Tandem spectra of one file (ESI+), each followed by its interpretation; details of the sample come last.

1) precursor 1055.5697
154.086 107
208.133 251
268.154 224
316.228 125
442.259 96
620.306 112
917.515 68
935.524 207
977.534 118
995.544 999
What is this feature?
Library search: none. No confident formula. Neutral losses: C2H4O2 to 995.544. Elutes at 543 s.

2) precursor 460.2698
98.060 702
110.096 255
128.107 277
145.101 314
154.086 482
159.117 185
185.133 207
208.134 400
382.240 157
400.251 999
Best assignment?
Ion formula C26H38NO6+; adduct and structure open. Elutes at 545 s.
Assigned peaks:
  208.134 C12H18NO2+
  185.133 C14H17+
  159.117 C12H15+
  154.086 C8H12NO2+
  145.101 C11H13+
  128.107 C7H14NO+
  110.096 C7H12N+
  98.060 C5H8NO+
Structure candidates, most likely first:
  CC(=O)OC(C)C=CC(=O)NC1CC(C)C(CC=C(C)C=CC2OCCC3(CO3)C2O)OC1C as [M+H-H2O]+: 0.18
  Spliceostatin E, CC(=O)OC(C)C=CC(=O)NC1CC(C)C(CC=C(C)C=CC2CC(C)=CC(=O)O2)OC1C as [M+H]+: 0.13
  other: 0.69

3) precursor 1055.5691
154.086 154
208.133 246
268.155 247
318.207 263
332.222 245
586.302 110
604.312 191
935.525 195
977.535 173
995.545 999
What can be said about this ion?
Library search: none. No confident formula. Neutral losses: C2H4O2 to 995.545. By mass alone: 154.086 C8H12NO2+. Elutes at 559 s.

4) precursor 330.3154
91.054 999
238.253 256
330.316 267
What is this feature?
Tentatively benzyl-dimethyl-tetradec-1-enylazanium, CCCCCCCCCCCCC=C[N+](C)(C)Cc1ccccc1 or a related isomer (C23H40N, [M]+). Elutes at 570 s.
Assigned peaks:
  330.316 C23H40N+ precursor
  238.253 C16H32N+ (loss of C7H8)
  91.054 C7H7+
Structure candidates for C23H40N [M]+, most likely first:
  benzyl-dimethyl-tetradec-1-enylazanium, CCCCCCCCCCCCC=C[N+](C)(C)Cc1ccccc1: 0.62
  benzyl-dimethyl-tetradec-1-en-3-ylazanium, C=CC(CCCCCCCCCCC)[N+](C)(C)Cc1ccccc1: 0.04
  other: 0.34

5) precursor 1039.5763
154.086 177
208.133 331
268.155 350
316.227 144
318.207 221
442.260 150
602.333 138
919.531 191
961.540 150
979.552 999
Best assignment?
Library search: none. No confident formula. Neutral losses: C2H4O2 to 979.552. Elutes at 571 s.

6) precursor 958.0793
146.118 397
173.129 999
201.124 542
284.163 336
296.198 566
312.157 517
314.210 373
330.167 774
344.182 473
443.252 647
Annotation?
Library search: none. No confident formula. By mass alone: 173.129 C8H17N2O2+, 146.118 C7H16NO2+. Elutes at 573 s.

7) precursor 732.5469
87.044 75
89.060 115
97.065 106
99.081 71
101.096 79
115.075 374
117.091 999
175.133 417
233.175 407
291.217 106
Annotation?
[M+NH4]+ of C36H74O13, probably PPG (12), CC(O)COC(C)COC(C)COC(C)COC(C)COC(C)COC(C)COC(C)COC(C)COC(C)COC(C)COC(C)CO. Elutes at 578 s.
Assigned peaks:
  291.217 C15H31O5+
  233.175 C12H25O4+
  175.133 C9H19O3+
  117.091 C6H13O2+
  115.075 C6H11O2+
  101.096 C6H13O+
  99.081 C6H11O+
  97.065 C6H9O+
  89.060 C4H9O2+ (piece *COC(C)CO)
  87.044 C4H7O2+
Structure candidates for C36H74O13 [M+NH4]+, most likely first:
  PPG (12), CC(O)COC(C)COC(C)COC(C)COC(C)COC(C)COC(C)COC(C)COC(C)COC(C)COC(C)COC(C)CO: 0.88
  other: 0.12

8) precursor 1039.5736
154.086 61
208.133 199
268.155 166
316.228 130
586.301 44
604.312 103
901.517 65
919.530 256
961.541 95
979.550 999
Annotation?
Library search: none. No confident formula. Neutral losses: C2H4O2 to 979.550. By mass alone: 154.086 C8H12NO2+. Elutes at 582 s.

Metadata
Organism or sample type: Burkholderia
MS platform: Orbitrap ID-X
Sample metadata: extract: XAD resin; method: Orbitrap ID-X LC-MS/MS
Project: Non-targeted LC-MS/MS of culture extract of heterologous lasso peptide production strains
